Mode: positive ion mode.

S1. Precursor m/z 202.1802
strong (>30%): 62.061 [C2H8NO+ (loss of C9H16O)] 202.180 [C11H24NO2+ precursor]
medium (5-30%): 123.117 [C9H15+ (loss of C2H9NO2)] 57.070 [C4H9+ (loss of C7H15NO2)] 102.091 [C5H12NO+ (loss of C6H12O)] 81.070 [C6H9+ (loss of C5H15NO2)] 82.945 80.948 146.118 [C7H16NO2+ (loss of C4H8)]
weak (<5%): 85.065 [C5H9O+ (loss of C6H15NO)]
Result: [M+H]+ of C11H23NO2, probably 4-Hydroxy-1-(2-hydroxyethyl)-2,2,6,6-tetramethylpiperidine, CC1(C)CC(O)CC(C)(C)N1CCO. Retention 94 s.
Chance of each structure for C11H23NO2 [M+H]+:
- 4-Hydroxy-1-(2-hydroxyethyl)-2,2,6,6-tetramethylpiperidine, CC1(C)CC(O)CC(C)(C)N1CCO: 85%
- none of these: 15%

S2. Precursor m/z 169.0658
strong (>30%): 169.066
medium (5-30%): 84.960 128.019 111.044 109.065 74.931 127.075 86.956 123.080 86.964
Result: Best ion formula, uncertain: C7H14NaOS+. Another ion of the same compound would help confirm this. Retention 100 s.

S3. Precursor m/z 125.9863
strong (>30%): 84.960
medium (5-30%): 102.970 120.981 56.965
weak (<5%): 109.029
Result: Probably not a sample metabolite as such: calcium adduct ion, CaC3H4NO2+. Retention 97 s.

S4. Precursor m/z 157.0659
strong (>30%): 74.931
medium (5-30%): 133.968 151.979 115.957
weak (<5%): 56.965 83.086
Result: Ion formula C6H14NaOS+; adduct and structure open. Another ion of the same compound would help confirm this. Some main peaks are unassigned, so the spectrum may be mixed. Retention 99 s.

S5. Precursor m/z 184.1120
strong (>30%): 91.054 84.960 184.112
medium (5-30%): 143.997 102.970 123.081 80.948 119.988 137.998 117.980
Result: Best ion formula, uncertain: C13H14N+. Retention 100 s.

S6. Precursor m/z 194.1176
strong (>30%): 194.118 [C11H16NO2+ precursor] 135.044 [C8H7O2+ (loss of C3H9N)]
medium (5-30%): 58.066 [C3H8N+ (loss of C8H8O2)] 135.080 [C9H11O+ (loss of C2H5NO)] 82.945 80.948
weak (<5%): 134.887 152.898 59.050 [C3H7O+ (loss of C8H9NO)] 89.060
Result: Likely formula C11H16NO2 ([M]+, ion C11H16NO2+). Retention 97 s.
Chance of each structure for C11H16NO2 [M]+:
- (4-carboxyphenyl)methyl-trimethylazanium, C[N+](C)(C)Cc1ccc(C(=O)O)cc1: 56%
- (3-carboxyphenyl)methyl-trimethylazanium, C[N+](C)(C)Cc1cccc(C(=O)O)c1: 6%
- none of these: 38%

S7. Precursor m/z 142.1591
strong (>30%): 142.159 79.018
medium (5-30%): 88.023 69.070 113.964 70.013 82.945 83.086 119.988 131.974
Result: Ion formula C9H20N+; adduct and structure open. Retention 103 s.

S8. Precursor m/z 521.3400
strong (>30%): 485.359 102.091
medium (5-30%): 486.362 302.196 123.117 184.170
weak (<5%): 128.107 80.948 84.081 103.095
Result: Small ions: 123.117 C9H15+, 102.091 C5H12NO+. Formula: undetermined. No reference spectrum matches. Retention 97 s.

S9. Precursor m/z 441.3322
strong (>30%): 102.091 [C5H12NO+] 441.333 [C24H45N2O5+ precursor]
medium (5-30%): 80.948 140.143 [C9H18N+] 123.117 [C9H15+] 58.066 [C3H8N+]
weak (<5%): 258.170 [C13H24NO4+ (loss of C11H21NO)] 82.945 84.081 128.107
Result: Likely formula C24H44N2O5 ([M+H]+, ion C24H45N2O5+). Retention 98 s.

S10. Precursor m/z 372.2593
strong (>30%): 89.060 [C4H9O2+] 133.086 [C6H13O3+] 327.201 [C14H31O8+ (loss of C2H7N)] 80.948
medium (5-30%): 177.112 [C8H17O4+ (loss of C8H21NO4)] 82.945 372.260 [C16H38NO8+ precursor] 196.865 198.862 138.907
Result: Likely formula C16H34O8 ([M+NH4]+, ion C16H38NO8+). Likely class: Organooxygen compounds. Retention 102 s.
Chance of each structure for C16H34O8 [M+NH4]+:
- CCOCCOCCOCCOCCOCCOCCOCCO: 30%
- CCC(O)COCCOCCOCCOCCOCCOCCO: 5%
- none of these: 65%

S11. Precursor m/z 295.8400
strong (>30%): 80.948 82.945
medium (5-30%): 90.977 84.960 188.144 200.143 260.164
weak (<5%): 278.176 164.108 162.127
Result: Reads as inorganic or metal-containing ion. Retention 97 s.

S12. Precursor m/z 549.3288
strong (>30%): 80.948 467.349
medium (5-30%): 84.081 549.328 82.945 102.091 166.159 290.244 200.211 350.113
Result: Small ions: 166.159 C11H20N+, 84.081 C5H10N+. Formula: undetermined. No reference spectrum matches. Retention 99 s.

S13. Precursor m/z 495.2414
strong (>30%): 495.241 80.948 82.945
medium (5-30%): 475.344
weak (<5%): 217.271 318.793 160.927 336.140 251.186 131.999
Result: Best ion formula, uncertain: C20H40NaO12+. Another ion of the same compound would help confirm this. Some main peaks are unassigned, so the spectrum may be mixed. Retention 97 s.

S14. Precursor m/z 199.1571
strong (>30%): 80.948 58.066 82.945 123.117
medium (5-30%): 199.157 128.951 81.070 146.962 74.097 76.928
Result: Small ions: 123.117 C9H15+, 74.097 C4H12N+, 58.066 C3H8N+. Formula: undetermined. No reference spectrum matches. Retention 100 s.

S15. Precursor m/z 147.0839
strong (>30%): 147.084 [C7H15OS+ precursor]
medium (5-30%): 77.006 [C2H5OS+ (loss of C5H10)] 97.101 [C7H13+ (loss of H2OS)] 55.055 [C4H7+ (loss of C3H8OS)] 95.086 [C7H11+ (loss of H4OS)] 91.021 [C3H7OS+ (loss of C4H8)] 69.070 [C5H9+ (loss of C2H6OS)]
weak (<5%): 87.026 [C4H7S+ (loss of C3H8O)] 88.953 62.990 [CH3OS+ (loss of C6H12)]
Result: Likely formula C7H14OS ([M+H]+, ion C7H15OS+). Retention 93 s.

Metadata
Source given for the study: environmental samples
MS platform: Q Exactive
Study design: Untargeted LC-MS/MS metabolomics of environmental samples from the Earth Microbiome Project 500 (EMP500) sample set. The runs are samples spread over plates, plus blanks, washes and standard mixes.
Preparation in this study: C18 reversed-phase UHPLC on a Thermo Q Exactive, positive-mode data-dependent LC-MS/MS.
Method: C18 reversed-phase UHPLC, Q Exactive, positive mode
Study: EMP 500 Metabolomics
Repository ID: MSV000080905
